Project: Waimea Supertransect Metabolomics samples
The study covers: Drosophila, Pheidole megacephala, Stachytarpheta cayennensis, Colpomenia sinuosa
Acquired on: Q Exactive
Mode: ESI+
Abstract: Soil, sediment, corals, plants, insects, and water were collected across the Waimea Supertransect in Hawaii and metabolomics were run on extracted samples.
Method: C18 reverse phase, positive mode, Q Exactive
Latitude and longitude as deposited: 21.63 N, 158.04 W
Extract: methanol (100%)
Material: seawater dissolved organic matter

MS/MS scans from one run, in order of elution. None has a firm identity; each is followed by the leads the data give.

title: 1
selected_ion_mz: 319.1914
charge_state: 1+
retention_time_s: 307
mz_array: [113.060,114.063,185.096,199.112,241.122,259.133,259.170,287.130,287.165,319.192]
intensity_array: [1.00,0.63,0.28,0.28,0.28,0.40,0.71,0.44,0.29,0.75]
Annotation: Ion formula probably C19H27O4+. (p = 0.77).
Annotated peaks: 113.060 C6H9O2+ | 185.096 C13H13O+ | 199.112 C14H15O+ | 241.122 C16H17O2+ loss of C3H10O2 | 259.133 C16H19O3+ loss of C3H8O | 259.170 C17H23O2+ loss of C2H4O2 | 287.165 C18H23O3+ loss of CH4O | 319.192 C19H27O4+ (precursor)

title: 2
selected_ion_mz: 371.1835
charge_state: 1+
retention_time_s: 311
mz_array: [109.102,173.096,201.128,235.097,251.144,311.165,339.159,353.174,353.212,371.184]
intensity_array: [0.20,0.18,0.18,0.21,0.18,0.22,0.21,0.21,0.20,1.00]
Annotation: Ion formula probably C22H27O5+. A better scan would help confirm this. (p = 0.80).
Annotated peaks: 109.102 C8H13+ | 173.096 C12H13O+ | 201.128 C14H17O+ | 235.097 C13H15O4+ | 251.144 C18H19O+ | 311.165 C20H23O3+ loss of C2H4O2 | 339.159 C21H23O4+ loss of CH4O | 371.184 C22H27O5+ (precursor)

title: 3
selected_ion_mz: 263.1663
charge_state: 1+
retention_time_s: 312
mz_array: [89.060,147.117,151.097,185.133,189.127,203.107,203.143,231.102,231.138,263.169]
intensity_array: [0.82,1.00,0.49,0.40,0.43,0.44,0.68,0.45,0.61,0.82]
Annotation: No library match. Formula: undetermined. Low-mass fragments fit 147.117 C11H15+, 89.060 C4H9O2+. Commonly read as 89.060 (polyethylene glycol unit), though other structures fit.

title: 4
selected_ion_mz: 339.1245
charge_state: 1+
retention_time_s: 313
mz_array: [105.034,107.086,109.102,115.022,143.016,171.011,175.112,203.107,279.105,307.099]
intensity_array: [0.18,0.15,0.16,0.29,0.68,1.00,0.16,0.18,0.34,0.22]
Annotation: Ion formula probably C20H19O5+. A better scan would help confirm this.

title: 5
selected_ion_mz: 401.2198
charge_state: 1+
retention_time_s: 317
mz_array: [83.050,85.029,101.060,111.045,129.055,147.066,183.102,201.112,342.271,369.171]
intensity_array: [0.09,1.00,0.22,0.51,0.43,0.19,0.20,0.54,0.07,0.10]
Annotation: Ion formula probably C20H33O8+. A better scan would help confirm this. (p = 0.90).
Annotated peaks: 83.050 C5H7O+ | 85.029 C4H5O2+ | 101.060 C5H9O2+ | 111.045 C6H7O2+ | 129.055 C6H9O3+ | 147.066 C6H11O4+ | 183.102 C10H15O3+ | 201.112 C10H17O4+

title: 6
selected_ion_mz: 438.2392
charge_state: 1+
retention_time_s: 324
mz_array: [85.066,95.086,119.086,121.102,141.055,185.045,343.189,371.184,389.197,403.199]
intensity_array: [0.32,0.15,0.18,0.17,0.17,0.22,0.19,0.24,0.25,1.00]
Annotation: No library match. Formula: undetermined. Low-mass fragments fit 121.102 C9H13+, 119.086 C9H11+, 95.086 C7H11+, 85.066 C5H9O+.

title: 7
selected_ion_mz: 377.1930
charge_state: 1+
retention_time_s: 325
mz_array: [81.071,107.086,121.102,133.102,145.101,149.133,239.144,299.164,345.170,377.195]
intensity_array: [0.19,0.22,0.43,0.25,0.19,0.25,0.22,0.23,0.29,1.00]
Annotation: Ion formula probably C19H30NaO6+. (p = 0.63).
Annotated peaks: 81.071 C6H9+ | 107.086 C8H11+ | 121.102 C9H13+ | 133.102 C10H13+ | 145.101 C11H13+ | 149.133 C11H17+ | 239.144 C17H19O+ | 345.170 C18H26NaO5+ loss of CH4O | 377.195 C19H30NaO6+ (precursor)

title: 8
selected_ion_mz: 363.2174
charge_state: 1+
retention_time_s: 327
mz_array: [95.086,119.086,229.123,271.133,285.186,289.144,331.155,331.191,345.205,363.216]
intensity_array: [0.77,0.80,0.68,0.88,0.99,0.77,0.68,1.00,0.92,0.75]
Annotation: Ion C21H31O5+, likely [M+H]+ of C21H30O5; structure open. (p = 0.70).
Annotated peaks: 95.086 C7H11+ | 119.086 C9H11+ | 229.123 C15H17O2+ | 285.186 C19H25O2+ loss of C2H6O3 | 289.144 C17H21O4+ loss of C4H10O | 331.191 C20H27O4+ loss of CH4O | 363.216 C21H31O5+ (precursor)

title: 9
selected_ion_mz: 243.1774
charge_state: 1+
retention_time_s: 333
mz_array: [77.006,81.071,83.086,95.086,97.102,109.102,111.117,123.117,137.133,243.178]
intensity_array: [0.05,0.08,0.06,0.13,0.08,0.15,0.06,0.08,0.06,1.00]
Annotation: Ion C14H27OS+, likely [M+H]+ of C14H26OS; structure open. (p = 0.74).
Annotated peaks: 77.006 C2H5OS+ | 81.071 C6H9+ | 83.086 C6H11+ | 95.086 C7H11+ | 97.102 C7H13+ | 109.102 C8H13+ | 111.117 C8H15+ | 123.117 C9H15+ | 137.133 C10H17+ | 243.178 C14H27OS+ (precursor)

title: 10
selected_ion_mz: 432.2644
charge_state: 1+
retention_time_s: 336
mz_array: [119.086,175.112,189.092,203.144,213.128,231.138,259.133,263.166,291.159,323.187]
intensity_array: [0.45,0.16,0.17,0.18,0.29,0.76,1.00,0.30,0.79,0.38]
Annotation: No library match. Formula: undetermined. Low-mass fragments fit 119.086 C9H11+.

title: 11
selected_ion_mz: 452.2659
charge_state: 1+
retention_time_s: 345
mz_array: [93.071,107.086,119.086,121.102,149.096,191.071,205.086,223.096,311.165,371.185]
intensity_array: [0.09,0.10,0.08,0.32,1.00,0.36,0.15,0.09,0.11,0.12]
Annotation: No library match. Formula: undetermined. Low-mass fragments fit 121.102 C9H13+, 119.086 C9H11+, 107.086 C8H11+, 93.071 C7H9+.

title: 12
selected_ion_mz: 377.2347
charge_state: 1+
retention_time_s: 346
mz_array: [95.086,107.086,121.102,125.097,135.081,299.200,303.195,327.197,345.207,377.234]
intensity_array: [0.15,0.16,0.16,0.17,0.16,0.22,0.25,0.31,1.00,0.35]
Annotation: Ion formula probably C22H33O5+. Another ion of the same compound would help confirm this. (p = 0.58).
Annotated peaks: 95.086 C7H11+ | 107.086 C8H11+ | 121.102 C9H13+ | 125.097 C8H13O+ | 135.081 C9H11O+ | 303.195 C19H27O3+ loss of C3H6O2 | 327.197 C21H27O3+ loss of CH6O2 | 345.207 C21H29O4+ loss of CH4O | 377.234 C22H33O5+ (precursor)

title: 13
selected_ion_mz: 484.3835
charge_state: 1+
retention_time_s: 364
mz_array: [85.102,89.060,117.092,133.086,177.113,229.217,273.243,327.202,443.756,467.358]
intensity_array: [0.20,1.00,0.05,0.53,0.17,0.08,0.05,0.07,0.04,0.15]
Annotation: Tentatively CCCCCCCCCCOCCOCCOCCOCCOCCOCCOCCO or a related isomer (C24H50O8, [M+NH4]+). Class: Organooxygen compounds. (p = 0.52).
Ranked candidates for C24H50O8 [M+NH4]+: CCCCCCCCCCOCCOCCOCCOCCOCCOCCOCCO (0.38) | not listed (0.62)
Annotated peaks: 85.102 C6H13+ | 89.060 C4H9O2+ | 117.092 C6H13O2+ | 133.086 C6H13O3+ | 177.113 C8H17O4+ | 229.217 C14H29O2+ | 327.202 C14H31O8+ | 467.358 C24H51O8+ loss of NH3

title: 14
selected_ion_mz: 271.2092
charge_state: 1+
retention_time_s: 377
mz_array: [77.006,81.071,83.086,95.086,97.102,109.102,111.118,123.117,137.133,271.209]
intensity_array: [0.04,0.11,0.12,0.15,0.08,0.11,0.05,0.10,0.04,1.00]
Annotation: Ion C16H31OS+, likely [M+H]+ of C16H30OS; structure open. (p = 0.87).
Annotated peaks: 77.006 C2H5OS+ | 81.071 C6H9+ | 83.086 C6H11+ | 95.086 C7H11+ | 97.102 C7H13+ | 109.102 C8H13+ | 111.118 C8H15+ | 123.117 C9H15+ | 137.133 C10H17+ | 271.209 C16H31OS+ (precursor)

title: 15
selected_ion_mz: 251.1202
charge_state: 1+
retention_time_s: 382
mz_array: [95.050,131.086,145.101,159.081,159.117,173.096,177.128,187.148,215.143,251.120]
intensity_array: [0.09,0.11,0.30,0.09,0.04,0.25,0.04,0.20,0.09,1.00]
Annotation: Ion formula probably C15H20ClO+. (p = 0.77).
Annotated peaks: 95.050 C6H7O+ | 131.086 C10H11+ | 145.101 C11H13+ | 159.081 C11H11O+ loss of C4H9Cl | 159.117 C12H15+ loss of C3H5ClO | 173.096 C12H13O+ loss of C3H7Cl | 177.128 C12H17O+ loss of C3H3Cl | 187.148 C14H19+ loss of CHClO | 215.143 C15H19O+ loss of HCl | 251.120 C15H20ClO+ (precursor)

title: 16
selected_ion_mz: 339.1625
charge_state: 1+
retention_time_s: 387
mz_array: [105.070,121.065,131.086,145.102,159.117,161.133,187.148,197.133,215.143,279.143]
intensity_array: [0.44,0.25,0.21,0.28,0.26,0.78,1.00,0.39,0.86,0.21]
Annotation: Ion C18H27O4S+, likely [M+H]+ of C18H26O4S; structure open. (p = 0.84).
Annotated peaks: 105.070 C8H9+ | 121.065 C8H9O+ | 131.086 C10H11+ | 145.102 C11H13+ | 159.117 C12H15+ | 161.133 C12H17+ | 187.148 C14H19+ | 197.133 C15H17+ | 215.143 C15H19O+ | 279.143 C16H23O2S+ loss of C2H4O2

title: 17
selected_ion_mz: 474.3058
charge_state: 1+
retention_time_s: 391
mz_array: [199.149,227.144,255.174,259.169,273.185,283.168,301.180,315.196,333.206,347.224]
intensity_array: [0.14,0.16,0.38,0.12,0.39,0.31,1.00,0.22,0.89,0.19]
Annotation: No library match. Formula: undetermined.

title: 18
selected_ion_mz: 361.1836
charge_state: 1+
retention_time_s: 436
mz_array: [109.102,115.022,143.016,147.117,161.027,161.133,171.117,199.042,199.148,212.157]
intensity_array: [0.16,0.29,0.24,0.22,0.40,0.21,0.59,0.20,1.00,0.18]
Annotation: Ion formula probably C21H29O3S+. (p = 0.65).
Annotated peaks: 109.102 C8H13+ | 115.022 C5H7OS+ | 143.016 C6H7O2S+ | 147.117 C11H15+ | 161.027 C6H9O3S+ | 161.133 C12H17+ | 171.117 C13H15+ | 199.042 C9H11O3S+ | 199.148 C15H19+ | 212.157 C16H20+•
